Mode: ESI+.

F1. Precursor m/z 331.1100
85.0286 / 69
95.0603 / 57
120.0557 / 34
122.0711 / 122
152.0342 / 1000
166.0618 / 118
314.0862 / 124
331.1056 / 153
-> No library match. No formula scored well. By mass alone: 122.0711 C6H8N3+, 95.0603 C5H7N2+, 85.0286 C4H5O2+. It comes off at 0.5 min.

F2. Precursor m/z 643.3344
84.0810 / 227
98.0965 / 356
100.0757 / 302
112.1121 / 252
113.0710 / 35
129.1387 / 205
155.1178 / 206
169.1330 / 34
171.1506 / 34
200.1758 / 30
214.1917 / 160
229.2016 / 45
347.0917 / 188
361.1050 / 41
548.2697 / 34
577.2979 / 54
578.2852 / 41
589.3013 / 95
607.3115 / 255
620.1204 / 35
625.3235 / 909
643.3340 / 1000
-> Best ion formula, uncertain: C33H47N4O9+. It comes off at 0.5 min.
Peaks:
- 84.0810 C5H10N+
- 98.0965 C6H12N+
- 100.0757 C5H10NO+
- 112.1121 C7H14N+
- 129.1387 C7H17N2+
- 155.1178 C8H15N2O+
- 214.1917 C11H24N3O+
- 229.2016 C11H25N4O+
- 578.2852 C32H40N3O7+ (loss of CH7NO2)
- 589.3013 C33H41N4O6+ (loss of 3 H2O)
- 607.3115 C33H43N4O7+ (loss of 2 H2O)
- 625.3235 C33H45N4O8+ (loss of H2O)
- 643.3340 precursor

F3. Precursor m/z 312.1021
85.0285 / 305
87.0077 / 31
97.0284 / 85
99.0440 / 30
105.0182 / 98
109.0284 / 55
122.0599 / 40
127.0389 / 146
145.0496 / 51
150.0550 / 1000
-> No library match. Ranked ion formulas (unconfirmed): C13H18N3O4S+, score 0.13. By mass alone: 145.0496 C6H9O4+, 127.0389 C6H7O3+, 109.0284 C6H5O2+, 105.0182 C3H5O4+, 97.0284 C5H5O2+, 85.0285 C4H5O2+. It comes off at 0.6 min.

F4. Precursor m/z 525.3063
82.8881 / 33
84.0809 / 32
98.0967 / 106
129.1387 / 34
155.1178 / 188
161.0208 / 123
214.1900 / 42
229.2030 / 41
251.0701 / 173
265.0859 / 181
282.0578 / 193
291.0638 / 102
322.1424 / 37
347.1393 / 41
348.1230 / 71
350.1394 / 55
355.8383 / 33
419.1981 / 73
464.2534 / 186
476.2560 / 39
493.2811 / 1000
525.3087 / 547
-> C29H41N4O5+; most likely C29H40N4O5 as [M+H]+. No structure assigned. It comes off at 0.6 min.
Peaks:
- 98.0967 C6H12N+
- 155.1178 C8H15N2O+
- 229.2030 C11H25N4O+
- 251.0701 C16H11O3+
- 265.0859 C17H13O3+
- 350.1394 C21H20NO4+ (loss of C8H21N3O)
- 464.2534 C27H34N3O4+ (loss of C2H7NO)
- 493.2811 C28H37N4O4+ (loss of CH4O)
- 525.3087 precursor

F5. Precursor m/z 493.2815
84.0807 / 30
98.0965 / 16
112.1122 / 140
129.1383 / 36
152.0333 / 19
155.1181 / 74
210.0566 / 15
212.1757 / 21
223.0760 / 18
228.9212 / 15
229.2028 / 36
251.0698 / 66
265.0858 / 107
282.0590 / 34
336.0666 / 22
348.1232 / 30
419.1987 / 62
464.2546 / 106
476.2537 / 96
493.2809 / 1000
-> [M+H]+ of C28H36N4O4; a weak lead is O=C1C2c3cc(ccc3OC2c2ccc(O)cc2)C2CC(O)=NCCCN1CCCCNCCCN2 or something close to it. It comes off at 0.6 min.
Peaks:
- 84.0807 C5H10N+
- 98.0965 C6H12N+
- 112.1122 C7H14N+
- 129.1383 C7H17N2+
- 152.0333 C7H6NO3+
- 155.1181 C8H15N2O+
- 212.1757 C11H22N3O+
- 223.0760 C15H11O2+
- 229.2028 C11H25N4O+
- 251.0698 C16H11O3+
- 265.0858 C17H13O3+
- 348.1232 C21H18NO4+ (loss of C7H19N3)
- 464.2546 C27H34N3O4+ (loss of CH3N)
- 476.2537 C28H34N3O4+ (loss of NH3)
- 493.2809 precursor
Possible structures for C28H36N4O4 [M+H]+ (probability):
- O=C1C2c3cc(ccc3OC2c2ccc(O)cc2)C2CC(O)=NCCCN1CCCCNCCCN2 0.42
- O=C1CC2NCCCNCCCCN(CCCN1)C(=O)C1c3c(cccc32)OC1c1ccc(O)cc1 0.13
- O=C1CC2NCCCNCCCCN(CCCN1)C(=O)C=Cc1ccc(O)c(c1)Oc1ccc2cc1 0.06
- not listed 0.39

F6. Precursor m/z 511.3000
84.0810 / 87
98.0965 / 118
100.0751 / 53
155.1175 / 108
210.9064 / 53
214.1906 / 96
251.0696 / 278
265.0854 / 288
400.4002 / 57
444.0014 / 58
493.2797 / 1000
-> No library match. No formula scored well. By mass alone: 98.0965 C6H12N+, 84.0810 C5H10N+. It comes off at 0.8 min.

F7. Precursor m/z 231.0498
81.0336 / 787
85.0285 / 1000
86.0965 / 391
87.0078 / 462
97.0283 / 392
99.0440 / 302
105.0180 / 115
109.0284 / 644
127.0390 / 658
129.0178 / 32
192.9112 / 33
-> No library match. No formula scored well. By mass alone: 127.0390 C6H7O3+, 109.0284 C6H5O2+, 105.0180 C3H5O4+, 99.0440 C5H7O2+, 97.0283 C5H5O2+, 87.0078 C3H3O3+, 85.0285 C4H5O2+, 81.0336 C5H5O+. It comes off at 0.8 min.

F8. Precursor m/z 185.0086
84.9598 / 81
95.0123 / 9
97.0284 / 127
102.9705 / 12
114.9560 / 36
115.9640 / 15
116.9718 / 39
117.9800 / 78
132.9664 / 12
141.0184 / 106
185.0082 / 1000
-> [M+H]+ of C7H4O6, probably Chelidonic acid, O=C(O)c1cc(=O)cc(C(=O)O)o1. It comes off at 0.8 min.

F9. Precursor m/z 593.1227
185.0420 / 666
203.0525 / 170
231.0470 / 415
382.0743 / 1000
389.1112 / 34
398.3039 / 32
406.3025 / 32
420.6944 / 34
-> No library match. Ranked ion formulas (unconfirmed): C23H26N2NaO15+, score 0.08. It comes off at 1.0 min.

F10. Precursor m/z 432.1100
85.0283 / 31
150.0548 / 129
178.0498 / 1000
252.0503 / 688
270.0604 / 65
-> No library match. Ranked ion formulas (unconfirmed): C21H22NO7S+, score 0.11. It comes off at 1.1 min.

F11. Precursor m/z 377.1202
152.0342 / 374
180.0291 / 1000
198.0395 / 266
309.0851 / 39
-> C14H21N2O10+; most likely C14H17NO10 as [M+NH4]+. No structure assigned. It comes off at 1.1 min.
Peaks:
- 152.0342 C7H6NO3+
- 180.0291 C8H6NO4+ (loss of C6H15NO6)
- 198.0395 C8H8NO5+ (loss of C6H13NO5)
Possible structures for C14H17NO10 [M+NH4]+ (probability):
- TRIBOA-glucoside, O=C1C(OC2OC(CO)C(O)C(O)C2O)Oc2cc(O)ccc2N1O 0.38
- Triglochinin, N#CC(OC1OC(CO)C(O)C(O)C1O)=C(C=CC(=O)O)CC(=O)O 0.03
- not listed 0.59

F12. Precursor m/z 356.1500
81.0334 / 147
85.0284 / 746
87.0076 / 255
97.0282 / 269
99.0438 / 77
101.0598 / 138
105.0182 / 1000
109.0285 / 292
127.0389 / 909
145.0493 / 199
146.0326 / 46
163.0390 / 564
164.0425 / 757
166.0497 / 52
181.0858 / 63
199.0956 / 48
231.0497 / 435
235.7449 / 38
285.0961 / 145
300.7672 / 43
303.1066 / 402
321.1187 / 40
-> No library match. No formula scored well. By mass alone: 127.0389 C6H7O3+, 109.0285 C6H5O2+, 105.0182 C3H5O4+, 101.0598 C5H9O2+, 99.0438 C5H7O2+, 97.0282 C5H5O2+, 87.0076 C3H3O3+, 85.0284 C4H5O2+, 81.0334 C5H5O+. It comes off at 1.3 min.

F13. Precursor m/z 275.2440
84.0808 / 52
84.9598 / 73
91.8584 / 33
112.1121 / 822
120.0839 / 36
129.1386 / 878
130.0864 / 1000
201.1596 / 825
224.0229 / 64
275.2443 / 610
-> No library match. Ranked ion formulas (unconfirmed): C13H31N4O2+, score 0.63. Top candidate: [M+H]+ of C13H30N4O2. If C13H31N4O2+: fragments: 201.1596 C10H21N2O2+, 130.0864 C6H12NO2+, 129.1386 C7H17N2+, 112.1121 C7H14N+, 84.0808 C5H10N+. It comes off at 1.4 min.

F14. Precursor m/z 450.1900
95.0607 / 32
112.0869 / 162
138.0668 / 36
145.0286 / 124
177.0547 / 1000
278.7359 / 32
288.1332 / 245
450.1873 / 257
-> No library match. Ranked ion formulas (unconfirmed): C18H32N3O8S+, score 0.51. Top candidate: [M+H]+ of C18H31N3O8S. If C18H32N3O8S+: main product ions: 288.1332 C15H18N3O3+, 177.0547 C10H9O3+, 145.0286 C9H5O2+, 112.0869 C5H10N3+. It comes off at 1.4 min.

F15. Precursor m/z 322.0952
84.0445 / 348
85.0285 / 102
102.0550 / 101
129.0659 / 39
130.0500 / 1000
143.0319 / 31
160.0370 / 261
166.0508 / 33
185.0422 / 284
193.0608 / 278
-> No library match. No formula scored well. By mass alone: 130.0500 C5H8NO3+, 102.0550 C4H8NO2+, 85.0285 C4H5O2+, 84.0445 C4H6NO+. Commonly read as 84.0445 (glutamate or glutamine fragment), though other structures fit. It comes off at 1.4 min.

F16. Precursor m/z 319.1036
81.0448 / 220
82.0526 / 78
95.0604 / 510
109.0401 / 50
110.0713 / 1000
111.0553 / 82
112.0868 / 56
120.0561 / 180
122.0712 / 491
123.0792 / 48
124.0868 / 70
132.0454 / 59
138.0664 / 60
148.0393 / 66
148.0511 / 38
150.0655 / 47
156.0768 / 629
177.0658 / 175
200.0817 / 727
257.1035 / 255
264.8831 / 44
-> C14H15N4O5+; most likely C14H14N4O5 as [M+H]+. No structure assigned. It comes off at 1.5 min.
Peaks:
- 81.0448 C4H5N2+
- 95.0604 C5H7N2+
- 109.0401 C5H5N2O+
- 110.0713 C5H8N3+
- 111.0553 C5H7N2O+
- 112.0868 C5H10N3+
- 120.0561 C6H6N3+ (loss of C8H9NO5)
- 122.0712 C6H8N3+ (loss of C8H7NO5)
- 124.0868 C6H10N3+ (loss of C8H5NO5)
- 132.0454 C8H6NO+ (loss of C6H9N3O4)
- 138.0664 C6H8N3O+ (loss of C8H7NO4)
- 148.0393 C8H6NO2+ (loss of C6H9N3O3)
- 150.0655 C7H8N3O+ (loss of C7H7NO4)
- 156.0768 C6H10N3O2+ (loss of C8H5NO3)
- 177.0658 C9H9N2O2+ (loss of C5H6N2O3)
- 200.0817 C11H10N3O+ (loss of C3H5NO4)
- 257.1035 C13H13N4O2+ (loss of CH2O3)

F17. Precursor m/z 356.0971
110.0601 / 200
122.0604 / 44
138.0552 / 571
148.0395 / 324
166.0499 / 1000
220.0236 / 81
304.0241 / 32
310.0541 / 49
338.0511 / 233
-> [M+H-H2O]+ of C15H19NO10; a weak lead is DIMBOA + O-Hex, COc1ccc2c(c1)OC(OC1OC(CO)C(O)C(O)C1O)C(=O)N2O or something close to it. It comes off at 1.7 min.
Peaks:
- 110.0601 C6H8NO+
- 122.0604 C7H8NO+
- 138.0552 C7H8NO2+
- 148.0395 C8H6NO2+
- 166.0499 C8H8NO3+ (loss of C7H10O6)
- 220.0236 C10H6NO5+ (loss of C5H12O4)
Possible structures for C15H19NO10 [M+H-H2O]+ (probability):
- DIMBOA + O-Hex, COc1ccc2c(c1)OC(OC1OC(CO)C(O)C(O)C1O)C(=O)N2O 0.31
- not listed 0.69

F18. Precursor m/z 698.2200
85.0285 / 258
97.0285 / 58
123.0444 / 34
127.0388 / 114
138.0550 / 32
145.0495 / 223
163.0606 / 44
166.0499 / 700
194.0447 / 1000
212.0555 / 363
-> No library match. Ranked ion formulas (unconfirmed): C36H37NNaO12+, score 0.11. By mass alone: 127.0388 C6H7O3+, 97.0285 C5H5O2+, 85.0285 C4H5O2+. It comes off at 1.7 min.

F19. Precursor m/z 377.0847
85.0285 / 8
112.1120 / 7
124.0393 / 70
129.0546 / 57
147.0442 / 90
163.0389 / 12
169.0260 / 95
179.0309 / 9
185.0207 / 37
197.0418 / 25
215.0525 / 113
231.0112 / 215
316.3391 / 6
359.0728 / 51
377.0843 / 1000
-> Tentatively Chlorogenic Acid, O=C(C=Cc1ccc(O)c(O)c1)OC1CC(O)(C(=O)O)CC(O)C1O (C16H18O9, [M+Na]+). Class: Organooxygen compounds. It comes off at 1.8 min.
Peaks:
- 129.0546 C6H9O3+
- 147.0442 C9H7O2+
- 163.0389 C9H7O3+
- 169.0260 C9H6NaO2+
- 179.0309 C7H8NaO4+ (loss of C9H10O5)
- 185.0207 C9H6NaO3+ (loss of C7H12O6)
- 197.0418 C7H10NaO5+ (loss of C9H8O4)
- 215.0525 C7H12NaO6+ (loss of C9H6O3)
- 231.0112 C6H8NaO8+ (loss of C10H10O)
- 359.0728 C16H16NaO8+ (loss of H2O)
- 377.0843 precursor
Possible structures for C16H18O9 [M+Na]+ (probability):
- Chlorogenic Acid, O=C(C=Cc1ccc(O)c(O)c1)OC1CC(O)(C(=O)O)CC(O)C1O 0.59
- Cryptochlorogenic acid, O=C(C=Cc1ccc(O)c(O)c1)OC1C(O)CC(O)(C(=O)O)CC1O 0.09
- 1-Caffeoylquinic acid, O=C(C=Cc1ccc(O)c(O)c1)OC1(C(=O)O)CC(O)C(O)C(O)C1 0.03
- not listed 0.29

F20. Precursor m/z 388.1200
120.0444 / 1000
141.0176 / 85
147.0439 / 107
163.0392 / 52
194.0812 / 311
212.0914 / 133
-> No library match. Ranked ion formulas (unconfirmed): C20H19FNO6+, score 0.23; C14H23NNaO10+, score 0.15. It comes off at 1.9 min.

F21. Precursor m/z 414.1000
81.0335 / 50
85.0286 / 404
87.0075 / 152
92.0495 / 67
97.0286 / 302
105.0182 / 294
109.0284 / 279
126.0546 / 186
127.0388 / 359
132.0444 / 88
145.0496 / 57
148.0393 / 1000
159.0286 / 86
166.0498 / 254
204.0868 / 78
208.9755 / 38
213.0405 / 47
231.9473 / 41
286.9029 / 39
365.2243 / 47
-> Best ion formula, uncertain: C15H21NNaO11+. Another ion of the same compound would help confirm this. It comes off at 2.0 min.
Peaks:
- 81.0335 C5H5O+
- 85.0286 C4H5O2+
- 87.0075 C3H3O3+
- 92.0495 C6H6N+
- 97.0286 C5H5O2+
- 105.0182 C3H5O4+
- 109.0284 C6H5O2+
- 126.0546 C6H8NO2+
- 127.0388 C6H7O3+
- 132.0444 C8H6NO+
- 145.0496 C6H9O4+
- 148.0393 C8H6NO2+
- 159.0286 C6H7O5+
- 166.0498 C8H8NO3+
- 204.0868 C8H14NO5+

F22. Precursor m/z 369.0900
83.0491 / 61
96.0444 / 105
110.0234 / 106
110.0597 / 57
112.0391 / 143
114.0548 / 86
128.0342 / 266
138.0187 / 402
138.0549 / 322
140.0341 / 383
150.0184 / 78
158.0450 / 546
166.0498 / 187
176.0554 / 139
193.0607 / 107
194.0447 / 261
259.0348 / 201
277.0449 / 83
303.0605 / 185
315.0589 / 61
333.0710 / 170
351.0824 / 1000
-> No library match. No formula scored well. By mass alone: 158.0450 C6H8NO4+, 140.0341 C6H6NO3+, 138.0549 C7H8NO2+, 128.0342 C5H6NO3+, 114.0548 C5H8NO2+, 112.0391 C5H6NO2+, 110.0234 C5H4NO2+, 96.0444 C5H6NO+, 83.0491 C5H7O+. It comes off at 2.0 min.

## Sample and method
Organism or sample type: Zea mays, Bacillus subtilis
Instrument: Q-Exactive
Preparation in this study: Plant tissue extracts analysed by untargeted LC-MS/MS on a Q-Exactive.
Run details: time: time point T3; material: sprout
Project: Corn Time Laps II
